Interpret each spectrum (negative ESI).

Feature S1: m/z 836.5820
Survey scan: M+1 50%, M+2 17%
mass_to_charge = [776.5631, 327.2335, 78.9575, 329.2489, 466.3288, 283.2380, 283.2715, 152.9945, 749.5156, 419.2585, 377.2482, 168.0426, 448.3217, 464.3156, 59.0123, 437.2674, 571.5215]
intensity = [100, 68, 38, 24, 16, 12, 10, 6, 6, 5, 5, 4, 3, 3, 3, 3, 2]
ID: Ion formula C47H83NO9P-; adduct and structure open. It comes off at 475 s. Collision energy 40.

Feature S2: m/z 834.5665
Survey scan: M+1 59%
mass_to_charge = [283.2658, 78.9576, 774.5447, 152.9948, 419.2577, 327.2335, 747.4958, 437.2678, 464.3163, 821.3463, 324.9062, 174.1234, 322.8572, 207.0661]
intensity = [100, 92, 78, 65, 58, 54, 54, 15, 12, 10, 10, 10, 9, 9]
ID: Ion formula C47H81NO9P-; adduct and structure open. Confidence 0.95. It comes off at 476 s. Collision energy 40.
Peak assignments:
- m/z 152.9948 C3H6O5P-
- m/z 207.0661 C11H11O4-
- m/z 327.2335 C22H31O2-
- m/z 419.2577 C28H35O3-
- m/z 437.2678 C21H42O7P-
- m/z 464.3163 C30H42NO3-
- m/z 747.4958 C43H72O8P- (loss of C4H9NO)
- m/z 774.5447 C45H77NO7P- (loss of C2H4O2)

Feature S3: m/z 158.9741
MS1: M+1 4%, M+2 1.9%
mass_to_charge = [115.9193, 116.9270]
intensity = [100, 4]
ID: Reads as inorganic or metal-containing ion. Confidence 0.80. It comes off at 479 s. Collision energy 40.

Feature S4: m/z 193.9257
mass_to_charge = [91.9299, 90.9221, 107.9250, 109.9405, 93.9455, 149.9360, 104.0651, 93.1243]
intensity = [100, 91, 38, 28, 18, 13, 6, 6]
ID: Reads as inorganic or metal-containing ion. Confidence 0.80. It comes off at 480 s. Collision energy 40.

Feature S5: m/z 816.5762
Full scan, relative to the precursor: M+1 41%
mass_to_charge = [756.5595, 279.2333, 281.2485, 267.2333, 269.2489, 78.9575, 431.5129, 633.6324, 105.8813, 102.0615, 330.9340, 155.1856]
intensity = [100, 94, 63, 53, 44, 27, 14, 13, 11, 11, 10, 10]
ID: Ion formula C44H83NO10P-; adduct and structure open. Likely class: Glycerophospholipids. Confidence 1.00. It comes off at 487 s. Collision energy 40.
Peak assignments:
- m/z 267.2333 C17H31O2-
- m/z 269.2489 C17H33O2-
- m/z 279.2333 C18H31O2-
- m/z 281.2485 C18H33O2-

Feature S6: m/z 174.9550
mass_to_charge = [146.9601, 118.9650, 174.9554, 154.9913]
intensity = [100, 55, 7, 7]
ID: Reads as inorganic or metal-containing ion. This scan alone may not settle the call. Confidence 0.78. It comes off at 489 s. Collision energy 40.

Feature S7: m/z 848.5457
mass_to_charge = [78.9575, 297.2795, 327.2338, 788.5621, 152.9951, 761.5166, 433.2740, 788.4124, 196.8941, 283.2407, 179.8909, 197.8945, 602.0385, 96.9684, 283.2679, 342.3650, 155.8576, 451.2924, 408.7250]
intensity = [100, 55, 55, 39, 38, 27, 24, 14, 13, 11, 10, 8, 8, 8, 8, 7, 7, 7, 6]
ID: Ion formula C47H79NO10P-; adduct and structure open. The spectrum may be mixed. It comes off at 493 s. Collision energy 40.

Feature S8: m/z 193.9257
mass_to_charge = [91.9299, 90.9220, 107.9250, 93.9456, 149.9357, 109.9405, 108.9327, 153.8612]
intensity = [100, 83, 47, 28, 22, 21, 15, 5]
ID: Reads as inorganic or metal-containing ion. Confidence 0.80. It comes off at 496 s. Collision energy 40.

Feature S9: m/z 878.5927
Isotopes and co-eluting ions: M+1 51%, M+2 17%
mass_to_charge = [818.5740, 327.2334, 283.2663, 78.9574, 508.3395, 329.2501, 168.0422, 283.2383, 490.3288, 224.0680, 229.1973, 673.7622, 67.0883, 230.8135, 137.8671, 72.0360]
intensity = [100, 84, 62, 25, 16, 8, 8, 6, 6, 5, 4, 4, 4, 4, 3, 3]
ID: Ion formula C49H85NO10P-; adduct and structure open. It comes off at 499 s. Collision energy 40.

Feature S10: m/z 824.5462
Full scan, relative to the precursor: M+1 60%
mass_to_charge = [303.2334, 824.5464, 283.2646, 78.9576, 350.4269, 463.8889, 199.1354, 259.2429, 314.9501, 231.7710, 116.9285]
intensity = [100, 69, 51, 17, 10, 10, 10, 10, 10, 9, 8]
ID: Tentatively the lipid PS 39:4 (C45H80NO10P, [M-H]-). This scan alone may not settle the call. Confidence 0.69. It comes off at 501 s. Collision energy 40.
Peak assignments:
- m/z 259.2429 C19H31-
- m/z 283.2646 C18H35O2-
- m/z 303.2334 C20H31O2-
- m/z 824.5464 C45H79NO10P- precursor

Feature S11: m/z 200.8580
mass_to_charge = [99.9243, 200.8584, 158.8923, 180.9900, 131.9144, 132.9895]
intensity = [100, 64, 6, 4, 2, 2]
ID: Reads as inorganic or metal-containing ion. Confidence 0.80. It comes off at 501 s. Collision energy 40.

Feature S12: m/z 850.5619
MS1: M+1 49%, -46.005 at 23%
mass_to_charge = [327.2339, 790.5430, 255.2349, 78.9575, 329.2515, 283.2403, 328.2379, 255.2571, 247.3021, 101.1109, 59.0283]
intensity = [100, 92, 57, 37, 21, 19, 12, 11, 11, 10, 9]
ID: Ion formula C47H81NO10P-; adduct and structure open. This scan alone may not settle the call. It comes off at 503 s. Collision energy 40.

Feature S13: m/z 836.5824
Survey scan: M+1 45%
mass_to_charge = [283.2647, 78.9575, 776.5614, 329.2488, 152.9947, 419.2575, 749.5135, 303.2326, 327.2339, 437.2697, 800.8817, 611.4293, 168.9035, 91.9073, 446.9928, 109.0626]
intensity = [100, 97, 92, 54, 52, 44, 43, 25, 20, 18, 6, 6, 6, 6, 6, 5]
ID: Best ion formula, uncertain: C47H83NO9P-. Confidence 0.74. It comes off at 506 s. Collision energy 40.
Peak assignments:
- m/z 283.2647 C18H35O2-
- m/z 303.2326 C20H31O2-
- m/z 329.2488 C22H33O2-
- m/z 437.2697 C28H37O4-
- m/z 611.4293 C31H64O9P-
- m/z 749.5135 C43H74O8P- (loss of C4H9NO)
- m/z 776.5614 C45H79NO7P- (loss of C2H4O2)

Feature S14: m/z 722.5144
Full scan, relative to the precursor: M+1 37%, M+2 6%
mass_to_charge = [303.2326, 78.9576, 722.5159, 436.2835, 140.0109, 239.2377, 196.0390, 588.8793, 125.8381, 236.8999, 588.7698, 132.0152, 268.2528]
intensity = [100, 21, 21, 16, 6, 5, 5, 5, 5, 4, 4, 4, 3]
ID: No confident formula. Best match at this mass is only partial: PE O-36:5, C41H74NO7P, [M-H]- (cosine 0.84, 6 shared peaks). It comes off at 509 s. Collision energy 40.

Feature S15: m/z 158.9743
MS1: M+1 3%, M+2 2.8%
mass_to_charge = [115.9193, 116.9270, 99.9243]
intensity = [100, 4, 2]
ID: Reads as inorganic or metal-containing ion. Confidence 0.80. It comes off at 511 s. Collision energy 40.

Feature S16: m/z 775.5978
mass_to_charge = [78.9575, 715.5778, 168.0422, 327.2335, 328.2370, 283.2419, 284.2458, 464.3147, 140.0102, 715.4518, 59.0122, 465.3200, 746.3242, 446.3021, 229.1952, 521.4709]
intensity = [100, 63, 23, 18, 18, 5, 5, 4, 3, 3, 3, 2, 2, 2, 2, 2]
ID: Ion formula C42H84N2O8P-; adduct and structure open. The spectrum may be mixed. It comes off at 512 s. Collision energy 40.

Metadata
Source: Mus musculus
Instrument: Thermo Q Exactive Plus Orbitrap
Preparation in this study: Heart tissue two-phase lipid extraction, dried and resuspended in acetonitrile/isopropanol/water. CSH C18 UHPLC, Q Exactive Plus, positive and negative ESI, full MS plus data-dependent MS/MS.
Run details: genotype: Fgf21 floxed control (wild type); time: 3 days post-surgery; material: heart; treatment: transverse aortic constriction; method: negative ion mode, reversed phase C18
Dataset: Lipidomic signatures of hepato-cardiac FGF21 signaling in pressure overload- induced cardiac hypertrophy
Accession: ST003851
